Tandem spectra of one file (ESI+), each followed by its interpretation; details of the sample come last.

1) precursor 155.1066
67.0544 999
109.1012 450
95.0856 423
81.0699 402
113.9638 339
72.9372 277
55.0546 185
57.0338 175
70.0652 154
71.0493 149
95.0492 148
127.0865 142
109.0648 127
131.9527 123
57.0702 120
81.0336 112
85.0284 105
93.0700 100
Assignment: Losses from the precursor: CH2O2 to 109.1012, C2H6O to 109.0648, C2H4O2 to 95.0856. Fragments with one fitting formula: 127.0865 C6H11N2O+, 109.1012 C8H13+, 109.0648 C7H9O+, 95.0856 C7H11+, 95.0492 C6H7O+, 93.0700 C7H9+, 85.0284 C4H5O2+, 81.0699 C6H9+, 81.0336 C5H5O+, 71.0493 C4H7O+, 67.0544 C5H7+, 57.0702 C4H9+, 57.0338 C3H5O+, 55.0546 C4H7+. Eluted at 0.1 min.

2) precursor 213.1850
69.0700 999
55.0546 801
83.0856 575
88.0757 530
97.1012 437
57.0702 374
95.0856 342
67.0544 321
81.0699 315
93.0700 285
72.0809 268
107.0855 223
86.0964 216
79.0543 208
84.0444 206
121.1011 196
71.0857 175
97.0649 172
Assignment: Fragments with one fitting formula: 97.1012 C7H13+, 97.0649 C6H9O+, 95.0856 C7H11+, 83.0856 C6H11+, 81.0699 C6H9+, 71.0857 C5H11+, 69.0700 C5H9+, 67.0544 C5H7+, 57.0702 C4H9+, 55.0546 C4H7+. Eluted at 0.1 min.

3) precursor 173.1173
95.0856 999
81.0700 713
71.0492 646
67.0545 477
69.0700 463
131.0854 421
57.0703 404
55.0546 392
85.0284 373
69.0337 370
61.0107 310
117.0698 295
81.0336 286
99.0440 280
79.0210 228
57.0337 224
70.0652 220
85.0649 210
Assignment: Fragments with one fitting formula: 99.0440 C5H7O2+, 95.0856 C7H11+, 85.0649 C5H9O+, 85.0284 C4H5O2+, 81.0700 C6H9+, 71.0492 C4H7O+, 69.0700 C5H9+, 69.0337 C4H5O+, 67.0545 C5H7+, 57.0703 C4H9+, 57.0337 C3H5O+, 55.0546 C4H7+. Eluted at 0.2 min.

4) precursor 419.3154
149.0235 999 C8H5O3+
71.0856 788 C5H11+
57.0702 542 C4H9+
85.1012 301 C6H13+
81.0701 86 C6H9+
95.0856 83 C7H11+
69.0700 55 C5H9+
401.3419 54
137.9089 44
109.1015 43 C8H13+
51.0662 35
Assignment: Ion C26H43O4+, likely [M+H]+ of C26H42O4; structure open. Class: Benzene and substituted derivatives. Eluted at 0.2 min.
Possible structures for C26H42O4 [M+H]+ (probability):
- Diisononyl phthalate, CC(C)CCCCCCOC(=O)c1ccccc1C(=O)OCCCCCCC(C)C 30%
- Bis(3,5,5-trimethylhexyl) phthalate, CC(CCOC(=O)c1ccccc1C(=O)OCCC(C)CC(C)(C)C)CC(C)(C)C 5%
- bis(2,4-dimethylheptyl) benzene-1,2-dicarboxylate, CCCC(C)CC(C)COC(=O)c1ccccc1C(=O)OCC(C)CC(C)CCC 3%
- something else 62%

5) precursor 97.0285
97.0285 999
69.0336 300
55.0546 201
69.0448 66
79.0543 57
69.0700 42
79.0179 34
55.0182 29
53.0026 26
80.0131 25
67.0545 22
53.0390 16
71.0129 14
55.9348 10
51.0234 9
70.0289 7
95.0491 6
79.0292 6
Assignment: The ion is C5H5O2+. Possibly formed in the source. Eluted at 0.2 min.

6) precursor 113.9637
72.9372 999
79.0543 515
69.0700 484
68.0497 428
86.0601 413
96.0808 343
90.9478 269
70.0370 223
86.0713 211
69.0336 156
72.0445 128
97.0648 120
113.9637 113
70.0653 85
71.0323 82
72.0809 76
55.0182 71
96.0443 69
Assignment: Reads as iron adduct ion (FeC2H4NO+). Eluted at 0.2 min.

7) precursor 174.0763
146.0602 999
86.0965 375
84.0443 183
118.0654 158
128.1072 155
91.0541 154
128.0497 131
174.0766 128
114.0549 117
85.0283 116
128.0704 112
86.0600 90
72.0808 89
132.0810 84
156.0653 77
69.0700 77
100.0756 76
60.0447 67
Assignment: The ion is C7H12NO4+. Eluted at 0.2 min.

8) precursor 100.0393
72.0445 999 C3H6NO+ (loss of CO)
100.0394 549 precursor
56.0498 313 C3H6N+ (loss of CO2)
55.0182 144 C3H3O+ (loss of CH3NO)
82.0652 133
55.0546 119
57.9351 113
82.0288 101 C4H4NO+ (loss of H2O)
72.0808 99
58.9429 64
89.0020 56
57.0702 48
88.0042 47
75.9454 45
83.0128 44 C4H3O2+ (loss of NH3)
54.0342 41 C3H4N+ (loss of CH2O2)
83.0492 35
58.0654 29
Assignment: [M+H]+ of C4H5NO2; best candidate, uncertain: Succinimide, O=C1CCC(=O)N1. Eluted at 0.2 min.
Possible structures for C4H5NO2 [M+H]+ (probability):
- Succinimide, O=C1CCC(=O)N1 55%
- 5-iminooxolan-2-one, N=C1CCC(=O)O1 12%
- something else 33%

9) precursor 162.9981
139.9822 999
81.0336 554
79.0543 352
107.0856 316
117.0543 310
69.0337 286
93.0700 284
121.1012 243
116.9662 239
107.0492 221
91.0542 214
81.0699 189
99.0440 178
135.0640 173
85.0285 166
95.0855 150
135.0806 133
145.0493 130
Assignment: Reads as inorganic or metal-containing ion. A better scan would help confirm this. Eluted at 0.2 min.

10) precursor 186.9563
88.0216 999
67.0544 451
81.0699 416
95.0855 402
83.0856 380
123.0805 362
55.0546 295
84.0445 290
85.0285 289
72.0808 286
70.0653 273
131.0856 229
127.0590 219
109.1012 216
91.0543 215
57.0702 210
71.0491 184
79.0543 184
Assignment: Reads as inorganic or metal-containing ion. A better scan would help confirm this. Eluted at 0.2 min.

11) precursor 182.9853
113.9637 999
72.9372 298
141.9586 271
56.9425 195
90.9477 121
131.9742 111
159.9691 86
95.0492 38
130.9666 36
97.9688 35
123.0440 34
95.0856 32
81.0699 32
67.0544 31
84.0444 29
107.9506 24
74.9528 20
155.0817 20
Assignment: Reads as inorganic or metal-containing ion. Eluted at 0.2 min.

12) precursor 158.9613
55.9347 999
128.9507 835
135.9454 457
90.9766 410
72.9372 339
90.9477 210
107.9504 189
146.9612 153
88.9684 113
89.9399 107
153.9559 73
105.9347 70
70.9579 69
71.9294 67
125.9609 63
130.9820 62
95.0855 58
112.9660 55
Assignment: Reads as inorganic or metal-containing ion. Eluted at 0.2 min.

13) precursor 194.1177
135.0441 999 C8H7O2+ (loss of C3H9N)
194.1176 983 precursor
58.0654 261 C3H8N+
107.0491 205 C7H7O+ (loss of C4H9NO)
Assignment: [M]+ of C11H16NO2; best candidate, uncertain: (4-carboxyphenyl)methyl-trimethylazanium, C[N+](C)(C)Cc1ccc(C(=O)O)cc1. Eluted at 0.3 min.
Possible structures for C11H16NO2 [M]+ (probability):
- (4-carboxyphenyl)methyl-trimethylazanium, C[N+](C)(C)Cc1ccc(C(=O)O)cc1 58%
- (3-carboxyphenyl)methyl-trimethylazanium, C[N+](C)(C)Cc1cccc(C(=O)O)c1 6%
- something else 36%

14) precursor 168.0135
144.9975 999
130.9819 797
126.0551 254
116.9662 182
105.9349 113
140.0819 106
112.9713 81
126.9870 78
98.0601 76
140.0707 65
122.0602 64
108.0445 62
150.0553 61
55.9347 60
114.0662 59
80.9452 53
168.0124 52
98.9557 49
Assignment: No confident match or formula. Eluted at 0.3 min.

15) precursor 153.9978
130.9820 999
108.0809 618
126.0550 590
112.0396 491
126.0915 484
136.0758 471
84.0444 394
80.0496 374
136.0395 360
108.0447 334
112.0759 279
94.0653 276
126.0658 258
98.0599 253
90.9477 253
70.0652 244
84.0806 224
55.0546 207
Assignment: Reads as inorganic or metal-containing ion. A better scan would help confirm this. Eluted at 0.3 min.

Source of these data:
Acquired on: Q Exactive
Study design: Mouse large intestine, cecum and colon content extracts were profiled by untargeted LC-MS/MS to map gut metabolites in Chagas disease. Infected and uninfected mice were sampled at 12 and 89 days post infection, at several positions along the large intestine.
Run type: blank
Method: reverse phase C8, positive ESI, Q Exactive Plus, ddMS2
Project: Mice GIMap Large-Intestine Positive
